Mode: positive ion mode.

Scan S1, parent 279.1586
#1 95.085 : 0.25 [C7H11+ (loss of C9H12O4)]
#2 107.085 : 0.04 [C8H11+ (loss of C8H12O4)]
#3 109.101 : 0.16 [C8H13+ (loss of C8H10O4)]
#4 121.101 : 0.06 [C9H13+ (loss of C7H10O4)]
#5 123.117 : 0.17 [C9H15+ (loss of C7H8O4)]
#6 135.117 : 0.06 [C10H15+ (loss of C6H8O4)]
#7 137.133 : 0.16 [C10H17+ (loss of C6H6O4)]
#8 147.117 : 0.04 [C11H15+ (loss of C5H8O4)]
#9 149.023 : 1.00 [C8H5O3+ (loss of C8H18O)]
#10 149.132 : 0.04 [C11H17+ (loss of C5H6O4)]
#11 151.148 : 0.08 [C11H19+ (loss of C5H4O4)]
#12 173.132 : 0.07 [C13H17+ (loss of C3H6O4)]
#13 195.138 : 0.06 [C12H19O2+ (loss of C4H4O2)]
#14 209.152 : 0.07
#15 243.210 : 0.06
#16 261.221 : 0.14
Result: Likely formula C16H22O4 ([M+H]+, ion C16H23O4+). Likely class: Benzene and substituted derivatives. (p = 0.98). Retention time: 8.4 min.
Structure candidates for C16H22O4 [M+H]+, most likely first: Dibutyl phthalate, CCCCOC(=O)c1ccccc1C(=O)OCCCC 0.30; Diisobutyl phthalate, CC(C)COC(=O)c1ccccc1C(=O)OCC(C)C 0.10; MEHP, CCCCC(CC)COC(=O)c1ccccc1C(=O)O 0.04; other 0.56

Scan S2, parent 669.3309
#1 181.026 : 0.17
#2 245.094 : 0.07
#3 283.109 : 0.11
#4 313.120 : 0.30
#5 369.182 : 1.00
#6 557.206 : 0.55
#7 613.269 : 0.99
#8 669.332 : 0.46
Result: Neutral losses: C4H8 to 613.269. Ranked ion formulas (unconfirmed): C34H55O9P2+ (score 0.22, explains 100%). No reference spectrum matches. Retention time: 8.4 min.

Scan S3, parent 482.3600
#1 104.107 : 1.00 [C5H14NO+]
#2 184.073 : 0.18 [C5H15NO4P+]
#3 421.209 : 0.05
#4 482.360 : 0.54 [C24H53NO6P+ precursor]
Result: Likely the lipid LPC O-16:0 (C24H52NO6P, [M+H]+). (p = 0.83). Retention time: 8.4 min.

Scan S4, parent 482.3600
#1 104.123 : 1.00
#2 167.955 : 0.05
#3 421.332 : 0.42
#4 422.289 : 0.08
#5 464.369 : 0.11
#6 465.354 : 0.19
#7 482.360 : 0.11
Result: Composition C24H53NO6P+; not identified further. A better scan would help confirm this. Some main peaks are unassigned, so the spectrum may be mixed. Retention time: 8.4 min.

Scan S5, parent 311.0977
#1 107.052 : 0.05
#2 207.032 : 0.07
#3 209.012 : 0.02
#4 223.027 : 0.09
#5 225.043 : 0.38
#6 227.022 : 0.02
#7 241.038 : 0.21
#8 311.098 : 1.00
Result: Likely siloxane background ion. (p = 0.95). Retention time: 8.5 min.

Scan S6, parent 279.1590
#1 95.085 : 0.19 [C7H11+ (loss of C9H12O4)]
#2 109.101 : 0.14 [C8H13+ (loss of C8H10O4)]
#3 121.101 : 0.06 [C9H13+ (loss of C7H10O4)]
#4 123.117 : 0.11 [C9H15+ (loss of C7H8O4)]
#5 135.117 : 0.07 [C10H15+ (loss of C6H8O4)]
#6 137.133 : 0.10 [C10H17+ (loss of C6H6O4)]
#7 149.023 : 1.00 [C8H5O3+ (loss of C8H18O)]
#8 149.133 : 0.04 [C11H17+ (loss of C5H6O4)]
#9 173.132 : 0.08 [C13H17+ (loss of C3H6O4)]
#10 209.153 : 0.06 [C13H21O2+ (loss of C3H2O2)]
#11 243.211 : 0.05
#12 261.221 : 0.09
Result: Likely formula C16H22O4 ([M+H]+, ion C16H23O4+). Likely class: Benzene and substituted derivatives. (p = 0.92). Retention time: 8.5 min.
Structure candidates for C16H22O4 [M+H]+, most likely first: Dibutyl phthalate, CCCCOC(=O)c1ccccc1C(=O)OCCCC 0.30; Diisobutyl phthalate, CC(C)COC(=O)c1ccccc1C(=O)OCC(C)C 0.07; MEHP, CCCCC(CC)COC(=O)c1ccccc1C(=O)O 0.05; other 0.58

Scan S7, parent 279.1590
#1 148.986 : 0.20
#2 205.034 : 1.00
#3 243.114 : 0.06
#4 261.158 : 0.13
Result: Composition C16H23O4+; not identified further. A better scan would help confirm this. Some main peaks are unassigned, so the spectrum may be mixed. Retention time: 8.5 min.

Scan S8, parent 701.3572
#1 189.031 : 0.15 [C7H10O4P+]
#2 241.063 : 0.21 [C11H14O4P+]
#3 245.094 : 0.38 [C11H18O4P+]
#4 401.209 : 1.00 [C20H34O6P+]
Result: Tentative composition C35H59O10P2+. (p = 0.75). Retention time: 8.7 min.

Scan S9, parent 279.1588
#1 95.085 : 0.30 [C7H11+ (loss of C9H12O4)]
#2 109.101 : 0.16 [C8H13+ (loss of C8H10O4)]
#3 121.101 : 0.05 [C9H13+ (loss of C7H10O4)]
#4 123.117 : 0.19 [C9H15+ (loss of C7H8O4)]
#5 135.117 : 0.06 [C10H15+ (loss of C6H8O4)]
#6 137.133 : 0.17 [C10H17+ (loss of C6H6O4)]
#7 149.023 : 1.00 [C8H5O3+ (loss of C8H18O)]
#8 149.133 : 0.05 [C11H17+ (loss of C5H6O4)]
#9 151.148 : 0.09 [C11H19+ (loss of C5H4O4)]
#10 173.133 : 0.07 [C13H17+ (loss of C3H6O4)]
#11 195.138 : 0.06 [C12H19O2+ (loss of C4H4O2)]
#12 209.154 : 0.07 [C13H21O2+ (loss of C3H2O2)]
#13 223.170 : 0.07
#14 261.220 : 0.12
Result: Likely formula C16H22O4 ([M+H]+, ion C16H23O4+). A better scan would help confirm this. (p = 0.91). Retention time: 8.8 min.
Structure candidates for C16H22O4 [M+H]+, most likely first: Dibutyl phthalate, CCCCOC(=O)c1ccccc1C(=O)OCCCC 0.18; Diisobutyl phthalate, CC(C)COC(=O)c1ccccc1C(=O)OCC(C)C 0.10; MEHP, CCCCC(CC)COC(=O)c1ccccc1C(=O)O 0.05; Octyl hydrogen phthalate, CCCCCCCCOC(=O)c1ccccc1C(=O)O 0.04; other 0.63

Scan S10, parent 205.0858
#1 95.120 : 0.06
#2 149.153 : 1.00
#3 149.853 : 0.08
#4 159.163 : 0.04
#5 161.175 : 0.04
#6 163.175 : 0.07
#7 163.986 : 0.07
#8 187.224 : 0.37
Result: Tentative composition C12H13O3+. A better scan would help confirm this. Some main peaks are unassigned, so the spectrum may be mixed. Retention time: 8.9 min.

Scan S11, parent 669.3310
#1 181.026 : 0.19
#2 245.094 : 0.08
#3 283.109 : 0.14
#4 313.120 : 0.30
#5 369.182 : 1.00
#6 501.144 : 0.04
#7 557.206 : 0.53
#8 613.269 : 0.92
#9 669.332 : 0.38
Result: Neutral losses: C4H8 to 613.269. Ranked ion formulas (unconfirmed): C34H55O9P2+ (score 0.13, explains 100%). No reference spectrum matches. Retention time: 9.0 min.

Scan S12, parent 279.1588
#1 95.085 : 0.14 [C7H11+ (loss of C9H12O4)]
#2 109.101 : 0.11 [C8H13+ (loss of C8H10O4)]
#3 123.117 : 0.07 [C9H15+ (loss of C7H8O4)]
#4 137.132 : 0.06 [C10H17+ (loss of C6H6O4)]
#5 149.023 : 1.00 [C8H5O3+ (loss of C8H18O)]
#6 209.153 : 0.05 [C13H21O2+ (loss of C3H2O2)]
#7 261.220 : 0.06
Result: Likely formula C16H22O4 ([M+H]+, ion C16H23O4+). Likely class: Benzene and substituted derivatives. (p = 0.96). Retention time: 9.0 min.
Structure candidates for C16H22O4 [M+H]+, most likely first: Dibutyl phthalate, CCCCOC(=O)c1ccccc1C(=O)OCCCC 0.30; Diisobutyl phthalate, CC(C)COC(=O)c1ccccc1C(=O)OCC(C)C 0.07; MEHP, CCCCC(CC)COC(=O)c1ccccc1C(=O)O 0.05; other 0.58

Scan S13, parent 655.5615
#1 104.992 : 0.11
#2 301.211 : 1.00 [C15H29N2O4+]
#3 377.196 : 0.05
#4 573.417 : 0.08
Result: Tentative composition C38H75N2O6+. A better scan would help confirm this. (p = 0.73). Retention time: 9.0 min.

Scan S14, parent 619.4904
#1 339.249 : 1.00 [C18H36NaO4+]
#2 340.224 : 0.09
Result: Tentative composition C36H68NaO6+. A better scan would help confirm this. (p = 0.81). Retention time: 9.1 min.

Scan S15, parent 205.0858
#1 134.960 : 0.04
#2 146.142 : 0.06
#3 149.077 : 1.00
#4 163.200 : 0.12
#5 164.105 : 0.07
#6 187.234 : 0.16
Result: Tentative composition C12H13O3+. A better scan would help confirm this. Some main peaks are unassigned, so the spectrum may be mixed. Retention time: 9.1 min.

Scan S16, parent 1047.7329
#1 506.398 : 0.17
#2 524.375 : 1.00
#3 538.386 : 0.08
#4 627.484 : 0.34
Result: Composition C52H109N2O14P2+; not identified further. A better scan would help confirm this. Some main peaks are unassigned, so the spectrum may be mixed. Retention time: 9.2 min.

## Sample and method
Sample origin: Homo sapiens
MS platform: LTQ Velos ETD
Preparation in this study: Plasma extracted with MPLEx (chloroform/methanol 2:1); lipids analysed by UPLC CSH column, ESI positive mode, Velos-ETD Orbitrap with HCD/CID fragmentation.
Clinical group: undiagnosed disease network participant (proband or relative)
Method: LC-MS/MS lipidomics, positive mode
Material: blood plasma
Dataset: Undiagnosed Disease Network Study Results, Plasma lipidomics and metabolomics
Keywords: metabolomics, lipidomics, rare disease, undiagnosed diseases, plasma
